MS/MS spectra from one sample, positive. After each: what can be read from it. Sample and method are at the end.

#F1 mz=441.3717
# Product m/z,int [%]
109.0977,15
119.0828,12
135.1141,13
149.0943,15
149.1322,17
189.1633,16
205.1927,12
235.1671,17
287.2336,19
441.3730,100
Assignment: Composition C30H49O2+; not identified further. Elutes at 491 s.

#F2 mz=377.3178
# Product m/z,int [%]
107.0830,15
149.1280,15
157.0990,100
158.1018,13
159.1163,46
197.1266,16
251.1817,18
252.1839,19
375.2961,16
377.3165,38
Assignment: Tentative composition C28H41+. A better scan would help confirm this. Much of the strong signal is not assigned to this ion. Elutes at 483 s.

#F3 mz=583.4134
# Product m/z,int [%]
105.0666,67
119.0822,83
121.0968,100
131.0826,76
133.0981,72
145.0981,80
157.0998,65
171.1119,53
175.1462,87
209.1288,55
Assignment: Composition C40H55O3+; not identified further. Much of the strong signal is not assigned to this ion. Elutes at 471 s.

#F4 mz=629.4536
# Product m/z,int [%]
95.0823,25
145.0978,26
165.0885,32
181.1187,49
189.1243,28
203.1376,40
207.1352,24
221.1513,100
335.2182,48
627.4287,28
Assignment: Tentative composition C42H61O4+. A better scan would help confirm this. Much of the strong signal is not assigned to this ion. Elutes at 458 s.

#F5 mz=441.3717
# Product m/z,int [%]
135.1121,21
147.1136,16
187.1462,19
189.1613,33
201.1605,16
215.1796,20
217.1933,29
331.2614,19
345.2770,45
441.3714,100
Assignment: Likely formula C30H48O2 ([M+H]+, ion C30H49O2+). Elutes at 495 s.

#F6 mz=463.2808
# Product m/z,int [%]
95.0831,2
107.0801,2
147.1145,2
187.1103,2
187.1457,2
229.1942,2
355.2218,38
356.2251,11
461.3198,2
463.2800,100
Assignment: Likely formula C28H40O4 ([M+Na]+, ion C28H40NaO4+). Elutes at 464 s.

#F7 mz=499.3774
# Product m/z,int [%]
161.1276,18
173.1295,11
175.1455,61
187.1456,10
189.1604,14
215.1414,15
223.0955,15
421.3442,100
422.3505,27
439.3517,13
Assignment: Tentative composition C32H51O4+. A better scan would help confirm this. Elutes at 491 s.

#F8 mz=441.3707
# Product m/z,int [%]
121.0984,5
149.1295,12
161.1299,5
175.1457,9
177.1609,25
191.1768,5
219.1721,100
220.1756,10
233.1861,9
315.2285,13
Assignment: Tentative composition C30H49O2+. A better scan would help confirm this. Much of the strong signal is not assigned to this ion. Elutes at 465 s.

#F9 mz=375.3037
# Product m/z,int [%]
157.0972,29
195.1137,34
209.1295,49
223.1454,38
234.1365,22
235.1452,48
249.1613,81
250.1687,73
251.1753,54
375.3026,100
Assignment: Tentative composition C28H39+. This ion alone may not settle the call. Much of the strong signal is not assigned to this ion. Elutes at 477 s.

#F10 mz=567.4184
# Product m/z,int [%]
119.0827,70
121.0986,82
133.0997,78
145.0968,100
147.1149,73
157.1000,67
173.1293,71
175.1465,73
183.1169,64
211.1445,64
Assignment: Composition C40H55O2+; not identified further. Much of the strong signal is not assigned to this ion. Elutes at 466 s.

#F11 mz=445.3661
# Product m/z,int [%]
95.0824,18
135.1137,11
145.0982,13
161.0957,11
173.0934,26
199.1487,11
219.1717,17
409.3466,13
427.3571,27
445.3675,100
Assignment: Tentative composition C29H49O3+. Elutes at 464 s.

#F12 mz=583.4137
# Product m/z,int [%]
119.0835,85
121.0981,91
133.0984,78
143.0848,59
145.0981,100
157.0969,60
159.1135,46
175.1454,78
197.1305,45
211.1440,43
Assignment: Likely formula C40H54O3 ([M+H]+, ion C40H55O3+). Much of the strong signal is not assigned to this ion. Elutes at 472 s.

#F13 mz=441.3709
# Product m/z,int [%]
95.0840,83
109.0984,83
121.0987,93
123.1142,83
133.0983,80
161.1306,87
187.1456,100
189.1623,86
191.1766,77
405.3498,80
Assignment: Composition C30H49O2+; not identified further. A better scan would help confirm this. Much of the strong signal is not assigned to this ion. Elutes at 458 s.

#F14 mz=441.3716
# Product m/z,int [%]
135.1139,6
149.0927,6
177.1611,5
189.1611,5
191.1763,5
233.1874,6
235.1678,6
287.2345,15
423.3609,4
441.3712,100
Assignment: Composition C30H49O2+; not identified further. A better scan would help confirm this. Elutes at 488 s.

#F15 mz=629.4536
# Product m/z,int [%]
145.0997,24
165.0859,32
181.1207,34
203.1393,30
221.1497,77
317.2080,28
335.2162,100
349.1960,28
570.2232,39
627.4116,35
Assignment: Tentative composition C42H61O4+. A better scan would help confirm this. Much of the strong signal is not assigned to this ion. Elutes at 460 s.

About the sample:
Sample origin: Atta texana
Mass spectrometer: maXis
Setting: fungus garden layer A
Extract: dichloromethane-methanol (2:1)
Material: fungus garden
Method: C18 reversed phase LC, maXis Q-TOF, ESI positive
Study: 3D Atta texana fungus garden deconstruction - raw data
Tags: Atta texana, Fungus-growing Atta texana
